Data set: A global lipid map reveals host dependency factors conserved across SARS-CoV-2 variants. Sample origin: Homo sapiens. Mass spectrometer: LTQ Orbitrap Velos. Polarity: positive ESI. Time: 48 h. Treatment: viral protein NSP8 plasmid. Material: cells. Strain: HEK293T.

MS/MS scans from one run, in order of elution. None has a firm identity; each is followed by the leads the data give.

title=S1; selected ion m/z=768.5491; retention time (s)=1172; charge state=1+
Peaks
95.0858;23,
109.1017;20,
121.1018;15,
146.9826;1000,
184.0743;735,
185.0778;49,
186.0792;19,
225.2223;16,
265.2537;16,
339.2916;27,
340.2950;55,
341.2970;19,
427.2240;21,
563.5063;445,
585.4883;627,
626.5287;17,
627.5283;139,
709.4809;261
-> Ion formula probably C43H77NO8P+. The selected precursor is its M+2 isotope peak.

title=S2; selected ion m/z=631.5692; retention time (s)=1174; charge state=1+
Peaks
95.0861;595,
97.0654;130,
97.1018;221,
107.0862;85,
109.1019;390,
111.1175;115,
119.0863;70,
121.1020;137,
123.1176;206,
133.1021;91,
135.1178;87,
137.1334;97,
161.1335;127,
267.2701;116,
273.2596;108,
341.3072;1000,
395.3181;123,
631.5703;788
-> C41H75O4+; most likely C41H76O5 as [M+H-H2O]+. No structure assigned.
Annotated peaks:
- 95.0861 C7H11+
- 97.0654 C6H9O+
- 97.1018 C7H13+
- 107.0862 C8H11+
- 109.1019 C8H13+
- 111.1175 C8H15+
- 119.0863 C9H11+
- 121.1020 C9H13+
- 123.1176 C9H15+
- 133.1021 C10H13+
- 135.1178 C10H15+
- 137.1334 C10H17+
- 161.1335 C12H17+
- 267.2701 C18H35O+
- 273.2596 C20H33+
- 341.3072 C21H41O3+
- 395.3181 C24H43O4+
- 631.5703 precursor

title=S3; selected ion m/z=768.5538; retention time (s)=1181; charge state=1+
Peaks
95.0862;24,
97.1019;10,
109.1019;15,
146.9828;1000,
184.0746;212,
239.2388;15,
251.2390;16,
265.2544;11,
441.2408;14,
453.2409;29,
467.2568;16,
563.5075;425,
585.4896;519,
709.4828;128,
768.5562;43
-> C41H80NNaO8P+; most likely C41H80NO8P as [M+Na]+. No structure assigned. Likely class: Glycerophospholipids.
Annotated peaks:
- 146.9828 C2H5NaO4P+
- 563.5075 C36H67O4+
- 709.4828 C38H71NaO8P+ loss of C3H9N
- 768.5562 precursor

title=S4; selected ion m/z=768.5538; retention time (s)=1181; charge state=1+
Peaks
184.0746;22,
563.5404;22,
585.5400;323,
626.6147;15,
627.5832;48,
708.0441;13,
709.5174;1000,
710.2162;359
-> Ion formula probably C41H80NNaO8P+. This scan alone may not settle the call.
Annotated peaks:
- 585.5400 C36H74O3P+
- 709.5174 C39H75NaO7P+ loss of C2H5NO

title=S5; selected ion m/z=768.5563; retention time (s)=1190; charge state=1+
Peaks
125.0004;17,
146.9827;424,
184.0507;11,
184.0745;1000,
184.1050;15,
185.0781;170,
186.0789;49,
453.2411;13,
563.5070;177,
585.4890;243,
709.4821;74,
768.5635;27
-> Ion formula probably C41H80NNaO8P+.
Annotated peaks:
- 146.9827 C2H5NaO4P+
- 563.5070 C36H67O4+
- 709.4821 C38H71NaO8P+ loss of C3H9N
- 768.5635 precursor

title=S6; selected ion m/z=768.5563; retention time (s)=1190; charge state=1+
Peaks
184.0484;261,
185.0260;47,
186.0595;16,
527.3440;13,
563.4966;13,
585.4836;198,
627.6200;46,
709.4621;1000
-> Ion formula probably C41H80NNaO8P+. This scan alone may not settle the call.

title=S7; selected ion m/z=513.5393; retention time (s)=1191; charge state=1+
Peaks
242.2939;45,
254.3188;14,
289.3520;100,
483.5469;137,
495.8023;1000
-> Likely inorganic or metal-containing ion.

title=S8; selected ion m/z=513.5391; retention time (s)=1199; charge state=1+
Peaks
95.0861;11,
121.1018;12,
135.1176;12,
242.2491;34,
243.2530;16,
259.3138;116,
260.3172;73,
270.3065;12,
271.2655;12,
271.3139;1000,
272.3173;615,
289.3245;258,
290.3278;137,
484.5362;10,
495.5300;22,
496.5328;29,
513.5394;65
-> Likely inorganic or metal-containing ion. This scan alone may not settle the call.

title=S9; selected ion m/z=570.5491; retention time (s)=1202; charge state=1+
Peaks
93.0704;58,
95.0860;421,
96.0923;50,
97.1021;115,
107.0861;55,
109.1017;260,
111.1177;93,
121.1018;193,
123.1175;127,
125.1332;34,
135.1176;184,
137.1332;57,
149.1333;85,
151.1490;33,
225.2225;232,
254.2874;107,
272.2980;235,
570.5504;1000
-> Small ions: 151.1490 C11H19+, 149.1333 C11H17+, 137.1332 C10H17+, 135.1176 C10H15+, 125.1332 C9H17+, 123.1175 C9H15+, 121.1018 C9H13+, 111.1177 C8H15+, 109.1017 C8H13+, 107.0861 C8H11+, 97.1021 C7H13+, 95.0860 C7H11+, 93.0704 C7H9+. No confident formula. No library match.

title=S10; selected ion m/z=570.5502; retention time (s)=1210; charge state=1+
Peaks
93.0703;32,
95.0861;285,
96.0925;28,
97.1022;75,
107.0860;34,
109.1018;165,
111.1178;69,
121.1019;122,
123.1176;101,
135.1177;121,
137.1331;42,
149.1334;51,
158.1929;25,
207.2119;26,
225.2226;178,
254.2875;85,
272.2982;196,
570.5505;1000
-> Ion formula probably C35H72NO4+. This scan alone may not settle the call.
Annotated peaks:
- 93.0703 C7H9+
- 95.0861 C7H11+
- 97.1022 C7H13+
- 107.0860 C8H11+
- 109.1018 C8H13+
- 111.1178 C8H15+
- 121.1019 C9H13+
- 123.1176 C9H15+
- 135.1177 C10H15+
- 137.1331 C10H17+
- 149.1334 C11H17+
- 207.2119 C15H27+
- 225.2226 C15H29O+
- 570.5505 precursor

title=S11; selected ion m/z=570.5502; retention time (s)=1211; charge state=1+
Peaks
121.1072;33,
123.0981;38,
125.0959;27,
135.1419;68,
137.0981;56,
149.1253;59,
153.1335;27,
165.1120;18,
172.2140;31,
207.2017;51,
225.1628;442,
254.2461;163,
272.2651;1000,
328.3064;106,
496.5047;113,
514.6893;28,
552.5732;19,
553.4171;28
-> Ion formula probably C35H72NO4+. This scan alone may not settle the call. Some main peaks are unassigned, so the spectrum may be mixed.

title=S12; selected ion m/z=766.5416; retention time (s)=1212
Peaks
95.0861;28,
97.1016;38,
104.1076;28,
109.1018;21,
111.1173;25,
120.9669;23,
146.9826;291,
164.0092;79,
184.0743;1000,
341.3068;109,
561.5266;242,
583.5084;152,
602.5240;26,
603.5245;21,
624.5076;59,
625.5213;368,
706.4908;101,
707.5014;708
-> The ion is C43H77NO8P+.

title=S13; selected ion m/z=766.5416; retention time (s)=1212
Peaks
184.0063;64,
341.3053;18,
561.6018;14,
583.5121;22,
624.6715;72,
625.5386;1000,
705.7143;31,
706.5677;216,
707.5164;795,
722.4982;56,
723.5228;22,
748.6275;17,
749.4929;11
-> Ion formula probably C43H77NO8P+.

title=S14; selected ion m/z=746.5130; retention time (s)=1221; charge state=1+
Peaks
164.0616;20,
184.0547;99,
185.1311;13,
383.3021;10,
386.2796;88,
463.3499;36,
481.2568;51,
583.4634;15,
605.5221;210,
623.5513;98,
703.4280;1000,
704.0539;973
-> Ion formula probably C41H74NNaO7P+. This scan alone may not settle the call. Some main peaks are unassigned, so the spectrum may be mixed.

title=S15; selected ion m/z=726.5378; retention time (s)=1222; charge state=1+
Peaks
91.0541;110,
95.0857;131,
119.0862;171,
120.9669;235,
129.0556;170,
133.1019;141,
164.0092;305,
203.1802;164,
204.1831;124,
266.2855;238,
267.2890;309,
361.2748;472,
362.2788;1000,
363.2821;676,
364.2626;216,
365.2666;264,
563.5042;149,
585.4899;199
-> Ion formula probably C41H75NO7P+. Likely class: Glycerophospholipids. The selected precursor is its M+2 isotope peak.

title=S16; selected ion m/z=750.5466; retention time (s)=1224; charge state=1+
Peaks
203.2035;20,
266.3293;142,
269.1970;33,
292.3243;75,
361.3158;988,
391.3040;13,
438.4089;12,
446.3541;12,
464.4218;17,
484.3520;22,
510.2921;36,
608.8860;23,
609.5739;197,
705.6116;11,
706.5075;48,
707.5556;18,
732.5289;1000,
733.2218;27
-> Ion formula probably C43H77NO7P+. This scan alone may not settle the call.

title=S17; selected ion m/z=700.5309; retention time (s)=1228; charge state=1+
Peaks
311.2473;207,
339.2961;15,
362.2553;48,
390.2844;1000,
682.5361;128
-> Ion formula probably C39H75NO7P+. This scan alone may not settle the call.

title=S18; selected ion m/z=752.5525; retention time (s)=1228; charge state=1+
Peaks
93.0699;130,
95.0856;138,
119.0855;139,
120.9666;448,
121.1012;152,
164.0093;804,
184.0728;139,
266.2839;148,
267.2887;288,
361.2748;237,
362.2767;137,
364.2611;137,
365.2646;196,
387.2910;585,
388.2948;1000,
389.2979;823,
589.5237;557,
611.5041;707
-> Small ions: 95.0856 C7H11+, 93.0699 C7H9+. No confident formula. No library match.

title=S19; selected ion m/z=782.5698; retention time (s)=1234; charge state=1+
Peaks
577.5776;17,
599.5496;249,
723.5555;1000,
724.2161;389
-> Likely the lipid PC O-34:2;O (C42H82NO8P, [M+Na]+). This scan alone may not settle the call.

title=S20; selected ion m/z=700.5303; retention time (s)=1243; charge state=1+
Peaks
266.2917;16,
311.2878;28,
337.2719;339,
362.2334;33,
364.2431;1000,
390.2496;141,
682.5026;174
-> The ion is C39H75NO7P+. Likely class: Glycerophospholipids. This scan alone may not settle the call.

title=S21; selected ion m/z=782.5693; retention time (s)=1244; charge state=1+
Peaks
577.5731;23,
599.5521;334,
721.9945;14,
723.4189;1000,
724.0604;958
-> The ion is C42H82NNaO8P+. This scan alone may not settle the call. Some main peaks are unassigned, so the spectrum may be mixed.

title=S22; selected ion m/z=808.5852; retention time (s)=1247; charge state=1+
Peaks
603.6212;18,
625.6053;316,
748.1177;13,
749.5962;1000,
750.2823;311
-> The ion is C44H84NNaO8P+. This scan alone may not settle the call.

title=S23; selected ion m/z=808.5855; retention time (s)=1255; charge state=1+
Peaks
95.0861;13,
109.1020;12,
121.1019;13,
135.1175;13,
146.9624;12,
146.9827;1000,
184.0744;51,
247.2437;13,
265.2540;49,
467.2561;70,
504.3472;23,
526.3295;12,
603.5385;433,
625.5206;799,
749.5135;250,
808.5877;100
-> The ion is C44H84NNaO8P+. Likely class: Glycerophospholipids.
Annotated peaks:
- 146.9827 C2H5NaO4P+
- 265.2540 C18H33O+
- 467.2561 C23H41NaO6P+
- 603.5385 C39H71O4+
- 749.5135 C41H75NaO8P+ loss of C3H9N
- 808.5877 precursor

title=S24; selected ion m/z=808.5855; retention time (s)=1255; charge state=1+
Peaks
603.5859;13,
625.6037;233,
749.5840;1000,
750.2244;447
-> The ion is C44H84NNaO8P+. This scan alone may not settle the call.

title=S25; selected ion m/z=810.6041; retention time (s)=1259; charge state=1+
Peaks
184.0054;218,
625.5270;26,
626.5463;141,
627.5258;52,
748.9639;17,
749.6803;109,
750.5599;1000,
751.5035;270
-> C46H85NO8P+; most likely C46H84NO8P as [M+H]+. No structure assigned.
Annotated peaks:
- 750.5599 C44H79O7P+•
